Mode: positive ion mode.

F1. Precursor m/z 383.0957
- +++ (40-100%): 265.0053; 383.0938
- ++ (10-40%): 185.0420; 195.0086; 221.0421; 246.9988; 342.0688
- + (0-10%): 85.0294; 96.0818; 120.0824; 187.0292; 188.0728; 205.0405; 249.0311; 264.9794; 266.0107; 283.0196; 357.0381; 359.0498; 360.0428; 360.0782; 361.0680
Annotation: Ion formula C15H20NaO10+; adduct and structure open. This scan alone may not settle the call. It comes off at 1.0 min.

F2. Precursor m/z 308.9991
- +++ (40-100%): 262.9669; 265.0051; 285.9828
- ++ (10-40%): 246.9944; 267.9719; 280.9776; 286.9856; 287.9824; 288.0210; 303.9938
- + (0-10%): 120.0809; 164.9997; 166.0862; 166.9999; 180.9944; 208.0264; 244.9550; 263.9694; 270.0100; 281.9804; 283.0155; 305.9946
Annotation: Reads as iron adduct ion (FeC11H13N2O3S+). Confidence 0.74. It comes off at 1.1 min.

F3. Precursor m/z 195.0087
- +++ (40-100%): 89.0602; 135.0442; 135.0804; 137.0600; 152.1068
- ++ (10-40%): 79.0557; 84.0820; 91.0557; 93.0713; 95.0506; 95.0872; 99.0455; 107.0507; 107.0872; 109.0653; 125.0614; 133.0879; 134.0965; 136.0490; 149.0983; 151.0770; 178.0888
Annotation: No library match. No formula scored well. It comes off at 1.0 min.

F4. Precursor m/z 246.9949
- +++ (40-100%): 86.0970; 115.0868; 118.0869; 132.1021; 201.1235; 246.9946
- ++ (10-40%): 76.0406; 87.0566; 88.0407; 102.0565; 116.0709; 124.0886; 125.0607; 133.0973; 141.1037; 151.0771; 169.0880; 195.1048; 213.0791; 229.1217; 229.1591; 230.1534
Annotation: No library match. No formula scored well. It comes off at 0.9 min.

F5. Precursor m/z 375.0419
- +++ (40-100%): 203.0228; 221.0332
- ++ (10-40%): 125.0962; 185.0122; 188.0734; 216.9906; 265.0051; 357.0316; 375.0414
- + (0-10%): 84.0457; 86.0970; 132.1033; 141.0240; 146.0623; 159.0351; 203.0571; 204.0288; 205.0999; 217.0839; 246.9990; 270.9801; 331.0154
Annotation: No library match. No formula scored well. Mass differences fit H2O to 357.0316. By mass alone: 125.0962 C8H13O+, 86.0970 C5H12N+. It comes off at 1.0 min.

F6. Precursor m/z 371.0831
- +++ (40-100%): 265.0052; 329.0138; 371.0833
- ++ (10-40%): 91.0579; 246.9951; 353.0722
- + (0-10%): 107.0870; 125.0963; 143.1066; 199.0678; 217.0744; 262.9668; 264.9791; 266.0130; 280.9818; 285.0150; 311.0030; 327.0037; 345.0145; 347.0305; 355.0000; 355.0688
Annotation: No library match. No formula scored well. Mass differences fit H2O to 353.0722. By mass alone: 143.1066 C8H15O2+, 125.0963 C8H13O+. It comes off at 0.9 min.

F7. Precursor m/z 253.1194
- +++ (40-100%): 120.0810 [C8H10N+ loss of C4H7NO4]; 166.0862 [C9H12NO2+ loss of C3H5NO2]
- ++ (10-40%): 103.0394 [C4H7O3+ loss of C8H10N2O]; 167.0899; 207.1161; 253.1193 [C12H17N2O4+ precursor]
- + (0-10%): 87.0455; 87.0567; 89.0611; 91.0556; 109.0664; 121.0847; 133.0876; 152.1090; 162.0934; 208.1190; 235.1096; 248.0011; 248.9950; 249.0275
Annotation: [M+H]+ of C12H16N2O4; a weak lead is Ser-phe, NC(CO)C(=O)NC(Cc1ccccc1)C(=O)O or something close to it. This scan alone may not settle the call. Confidence 0.61. It comes off at 1.0 min.
Candidates for C12H16N2O4 [M+H]+, with the chance of each: Ser-phe, NC(CO)C(=O)NC(Cc1ccccc1)C(=O)O (61%); something else (39%)

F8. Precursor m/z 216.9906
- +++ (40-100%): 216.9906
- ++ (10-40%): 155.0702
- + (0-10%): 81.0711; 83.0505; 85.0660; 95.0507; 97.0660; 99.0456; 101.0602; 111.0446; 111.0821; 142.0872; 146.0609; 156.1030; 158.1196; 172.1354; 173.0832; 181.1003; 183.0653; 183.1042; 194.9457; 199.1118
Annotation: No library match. No formula scored well. It comes off at 1.0 min.

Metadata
Sample origin: Homo sapiens
Mass spectrometer: Q Exactive
Preparation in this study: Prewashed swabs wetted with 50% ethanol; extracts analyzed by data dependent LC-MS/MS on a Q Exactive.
Material: skin and surface swab
Extract: 50% ethanol swab
Dataset: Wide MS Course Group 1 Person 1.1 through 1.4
